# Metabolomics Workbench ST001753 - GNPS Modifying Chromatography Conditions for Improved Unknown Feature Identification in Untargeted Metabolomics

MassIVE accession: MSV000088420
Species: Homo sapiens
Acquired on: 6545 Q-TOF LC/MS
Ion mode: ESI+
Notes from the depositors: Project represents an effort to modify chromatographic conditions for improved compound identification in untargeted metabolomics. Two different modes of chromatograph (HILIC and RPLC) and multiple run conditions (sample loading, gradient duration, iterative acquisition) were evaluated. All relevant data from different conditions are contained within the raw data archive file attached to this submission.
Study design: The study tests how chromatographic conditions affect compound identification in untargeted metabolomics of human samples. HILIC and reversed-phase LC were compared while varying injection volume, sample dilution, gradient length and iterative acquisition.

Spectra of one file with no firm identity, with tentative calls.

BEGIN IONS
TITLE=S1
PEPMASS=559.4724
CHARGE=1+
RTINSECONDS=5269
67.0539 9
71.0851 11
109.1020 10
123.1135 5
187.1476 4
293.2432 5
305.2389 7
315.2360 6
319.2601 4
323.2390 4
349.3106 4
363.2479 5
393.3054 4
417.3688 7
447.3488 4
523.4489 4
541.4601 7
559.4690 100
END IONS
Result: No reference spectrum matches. No confident formula. Losses from the precursor: H2O to 541.4601, 2 H2O to 523.4489. Small ions: 109.1020 C8H13+, 71.0851 C5H11+, 67.0539 C5H7+.

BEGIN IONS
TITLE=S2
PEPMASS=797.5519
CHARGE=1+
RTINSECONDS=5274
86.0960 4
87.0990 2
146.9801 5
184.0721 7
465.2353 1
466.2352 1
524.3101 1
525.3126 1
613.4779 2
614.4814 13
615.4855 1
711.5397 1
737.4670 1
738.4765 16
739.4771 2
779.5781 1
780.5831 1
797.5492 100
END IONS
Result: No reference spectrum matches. No confident formula. Losses from the precursor: C3H9N to 738.4765. Small ions: 86.0960 C5H12N+.

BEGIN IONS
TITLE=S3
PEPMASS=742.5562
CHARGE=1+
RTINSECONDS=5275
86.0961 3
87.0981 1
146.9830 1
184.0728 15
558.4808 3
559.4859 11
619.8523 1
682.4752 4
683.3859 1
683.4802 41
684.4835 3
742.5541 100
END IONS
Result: Probably SM 34:1;O3, C39H79N2O7P, as [M+Na]+. The selected precursor is its M+1 isotope peak. Confidence 0.85.

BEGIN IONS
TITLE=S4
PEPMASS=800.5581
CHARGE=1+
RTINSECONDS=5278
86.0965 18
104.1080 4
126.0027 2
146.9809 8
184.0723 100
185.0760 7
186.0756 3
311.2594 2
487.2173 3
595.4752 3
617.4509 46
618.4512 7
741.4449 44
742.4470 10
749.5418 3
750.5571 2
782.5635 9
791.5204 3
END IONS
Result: Tentative composition C47H79NO7P+.
Fragment ions: m/z 86.0965 C5H12N+; m/z 184.0723 C5H15NO4P+

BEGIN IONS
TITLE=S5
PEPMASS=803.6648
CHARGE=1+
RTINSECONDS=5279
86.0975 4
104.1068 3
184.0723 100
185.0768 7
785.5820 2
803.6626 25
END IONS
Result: Tentative composition C45H92N2O7P+. Confidence 0.72.
Fragment ions: m/z 184.0723 C5H15NO4P+; m/z 803.6626 precursor

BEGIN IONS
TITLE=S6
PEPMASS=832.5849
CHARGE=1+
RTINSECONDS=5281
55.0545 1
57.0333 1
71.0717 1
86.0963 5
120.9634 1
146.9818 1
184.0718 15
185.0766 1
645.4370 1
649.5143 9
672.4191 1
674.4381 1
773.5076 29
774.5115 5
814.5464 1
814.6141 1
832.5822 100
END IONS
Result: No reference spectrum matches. No confident formula. Losses from the precursor: C3H9N to 773.5076. Small ions: 86.0963 C5H12N+.

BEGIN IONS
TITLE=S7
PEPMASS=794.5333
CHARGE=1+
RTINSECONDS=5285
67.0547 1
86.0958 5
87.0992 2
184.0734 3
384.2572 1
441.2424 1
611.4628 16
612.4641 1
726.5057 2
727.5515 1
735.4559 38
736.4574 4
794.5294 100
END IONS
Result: Probably PC 34:3;O, C42H78NO9P, as [M+Na]+. Confidence 0.79.
Fragment ions: m/z 86.0958 C5H12N+; m/z 735.4559 C39H69NaO9P+ loss of C3H9N; m/z 794.5294 precursor

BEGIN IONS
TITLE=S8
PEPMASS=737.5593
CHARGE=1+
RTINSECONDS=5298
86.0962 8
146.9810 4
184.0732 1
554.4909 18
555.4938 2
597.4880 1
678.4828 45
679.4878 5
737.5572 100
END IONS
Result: Ion C40H79N2NaO6P+, likely [M+Na]+ of C40H79N2O6P; structure open. Confidence 0.97.
Fragment ions: m/z 86.0962 C5H12N+; m/z 678.4828 C37H70NNaO6P+ loss of C3H9N; m/z 737.5572 precursor

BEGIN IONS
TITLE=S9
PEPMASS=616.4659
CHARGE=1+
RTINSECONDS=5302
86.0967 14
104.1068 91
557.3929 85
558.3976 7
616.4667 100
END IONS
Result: Tentatively the lipid LPC O-24:0 (C32H68NO6P, [M+Na]+). Confidence 0.62.
Fragment ions: m/z 86.0967 C5H12N+; m/z 104.1068 C5H14NO+; m/z 557.3929 C29H59NaO6P+ loss of C3H9N; m/z 616.4667 precursor

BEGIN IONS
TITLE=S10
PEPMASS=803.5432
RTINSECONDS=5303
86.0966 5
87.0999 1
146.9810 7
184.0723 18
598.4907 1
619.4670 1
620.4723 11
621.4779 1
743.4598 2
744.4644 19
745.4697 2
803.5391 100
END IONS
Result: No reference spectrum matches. No confident formula. Losses from the precursor: C3H9N to 744.4644. Small ions: 86.0966 C5H12N+.

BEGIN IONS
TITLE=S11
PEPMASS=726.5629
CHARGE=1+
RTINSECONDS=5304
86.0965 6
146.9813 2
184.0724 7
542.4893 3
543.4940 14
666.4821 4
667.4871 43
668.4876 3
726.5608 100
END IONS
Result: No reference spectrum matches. Candidate ion formulas, none certain: C45H76NO6+ (90% of fragment height). Losses from the precursor: C3H9N to 667.4871. Small ions: 86.0965 C5H12N+.

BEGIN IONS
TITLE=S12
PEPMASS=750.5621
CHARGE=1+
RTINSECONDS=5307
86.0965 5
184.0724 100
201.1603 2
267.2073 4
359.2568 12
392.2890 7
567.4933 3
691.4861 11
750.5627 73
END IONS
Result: Tentative composition C40H81NO9P+. Confidence 0.74.
Fragment ions: m/z 86.0965 C5H12N+; m/z 184.0724 C5H15NO4P+; m/z 359.2568 C23H35O3+; m/z 392.2890 C20H43NO4P+; m/z 691.4861 C37H72O9P+ loss of C3H9N; m/z 750.5627 precursor
Candidates for C40H81NO9P [M]+, with the chance of each: CCCCCCCCCCCCCCCC(=O)OC(C(=O)CCCCCCCCCCCCCCC)C(COP(=O)(O)OCC[N+](C)(C)C)OO 0.13; other 0.87

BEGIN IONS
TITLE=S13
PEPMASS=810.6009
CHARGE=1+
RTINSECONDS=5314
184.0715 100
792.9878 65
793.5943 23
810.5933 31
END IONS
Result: Ion C46H85NO8P+, likely [M+H]+ of C46H84NO8P; structure open. Confidence 0.84.
Fragment ions: m/z 184.0715 C5H15NO4P+; m/z 793.5943 C46H84NO7P+•; m/z 810.5933 precursor

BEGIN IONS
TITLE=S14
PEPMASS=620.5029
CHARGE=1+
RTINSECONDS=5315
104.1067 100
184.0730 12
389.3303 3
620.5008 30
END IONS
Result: Probably LPC O-26:1, C34H70NO6P, as [M+H]+. Confidence 0.81.
Fragment ions: m/z 104.1067 C5H14NO+; m/z 184.0730 C5H15NO4P+; m/z 620.5008 precursor

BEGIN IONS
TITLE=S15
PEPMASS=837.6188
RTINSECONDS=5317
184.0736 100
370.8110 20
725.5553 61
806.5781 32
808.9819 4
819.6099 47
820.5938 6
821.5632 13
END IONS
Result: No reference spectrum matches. No confident formula. Losses from the precursor: H2O to 819.6099, CH5N to 806.5781.

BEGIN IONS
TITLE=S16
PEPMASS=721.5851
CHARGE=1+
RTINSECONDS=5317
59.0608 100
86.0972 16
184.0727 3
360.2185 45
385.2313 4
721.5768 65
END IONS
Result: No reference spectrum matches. Candidate ion formulas, none certain: C39H82N2O7P+ (100% of fragment height). Small ions: 86.0972 C5H12N+, 59.0608 C2H7N2+.

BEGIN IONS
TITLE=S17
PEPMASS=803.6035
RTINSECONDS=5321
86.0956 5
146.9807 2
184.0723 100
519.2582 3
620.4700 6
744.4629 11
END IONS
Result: Tentatively the lipid SM 42:7;O2 (C47H83N2O6P, [M+H]+). Confidence 0.60.
Fragment ions: m/z 86.0956 C5H12N+; m/z 184.0723 C5H15NO4P+

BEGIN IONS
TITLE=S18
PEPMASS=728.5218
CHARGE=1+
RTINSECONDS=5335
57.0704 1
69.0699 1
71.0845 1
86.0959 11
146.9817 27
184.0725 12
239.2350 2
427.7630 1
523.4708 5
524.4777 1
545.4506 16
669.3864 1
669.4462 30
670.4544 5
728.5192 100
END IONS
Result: Ion C38H76NNaO8P+, likely [M+Na]+ of C38H76NO8P; structure open. Class: Glycerophospholipids. Confidence 0.74.
Fragment ions: m/z 86.0959 C5H12N+; m/z 146.9817 C2H5NaO4P+; m/z 239.2350 C16H31O+; m/z 669.4462 C35H67NaO8P+ loss of C3H9N; m/z 728.5192 precursor

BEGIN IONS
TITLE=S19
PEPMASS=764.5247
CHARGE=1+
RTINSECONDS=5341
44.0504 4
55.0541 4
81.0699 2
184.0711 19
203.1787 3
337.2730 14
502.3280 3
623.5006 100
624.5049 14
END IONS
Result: The ion is C43H75NO8P+.

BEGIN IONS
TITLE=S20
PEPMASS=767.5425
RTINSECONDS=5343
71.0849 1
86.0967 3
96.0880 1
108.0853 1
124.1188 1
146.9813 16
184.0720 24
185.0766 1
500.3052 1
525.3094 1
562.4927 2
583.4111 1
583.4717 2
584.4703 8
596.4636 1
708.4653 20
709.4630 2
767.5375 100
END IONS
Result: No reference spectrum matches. No confident formula. Losses from the precursor: C3H9N to 708.4653. Small ions: 86.0967 C5H12N+.

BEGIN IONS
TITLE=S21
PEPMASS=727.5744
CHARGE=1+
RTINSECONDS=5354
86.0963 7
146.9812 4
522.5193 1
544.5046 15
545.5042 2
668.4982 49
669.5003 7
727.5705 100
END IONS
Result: Ion C39H81N2NaO6P+, likely [M+Na]+ of C39H81N2O6P; structure open. Confidence 0.88.
Fragment ions: m/z 86.0963 C5H12N+; m/z 146.9812 C2H5NaO4P+; m/z 668.4982 C36H72NNaO6P+ loss of C3H9N; m/z 727.5705 precursor

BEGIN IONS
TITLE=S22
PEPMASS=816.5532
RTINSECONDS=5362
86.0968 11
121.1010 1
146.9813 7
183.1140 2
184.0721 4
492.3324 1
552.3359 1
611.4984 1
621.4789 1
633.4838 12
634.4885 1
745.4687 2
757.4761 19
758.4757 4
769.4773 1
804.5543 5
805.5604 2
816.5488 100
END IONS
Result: Ion C45H80NNaO8P+, likely [M+Na]+ of C45H80NO8P; structure open. Confidence 0.80.
Fragment ions: m/z 86.0968 C5H12N+; m/z 121.1010 C9H13+; m/z 146.9813 C2H5NaO4P+; m/z 757.4761 C42H71NaO8P+ loss of C3H9N; m/z 758.4757 C41H70NNaO8P+ loss of C4H10; m/z 816.5488 precursor

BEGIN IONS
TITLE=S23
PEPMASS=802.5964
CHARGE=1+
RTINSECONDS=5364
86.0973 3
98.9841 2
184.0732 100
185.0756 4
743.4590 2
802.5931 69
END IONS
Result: Probably PC 36:2;O, C44H84NO9P, as [M+H]+. Confidence 0.83.
Fragment ions: m/z 184.0732 C5H15NO4P+; m/z 802.5931 precursor

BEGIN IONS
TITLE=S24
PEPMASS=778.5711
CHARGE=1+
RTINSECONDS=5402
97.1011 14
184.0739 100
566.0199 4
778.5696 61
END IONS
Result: Ion C45H81NO7P+, likely [M+H]+ of C45H80NO7P; structure open. Confidence 0.81.
Fragment ions: m/z 97.1011 C7H13+; m/z 778.5696 precursor

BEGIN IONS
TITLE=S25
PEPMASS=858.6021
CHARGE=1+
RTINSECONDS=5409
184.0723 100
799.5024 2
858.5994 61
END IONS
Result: Ion C50H85NO8P+, likely [M+H]+ of C50H84NO8P; structure open. Class: Glycerophospholipids. Confidence 0.88.
Fragment ions: m/z 184.0723 C5H15NO4P+; m/z 858.5994 precursor
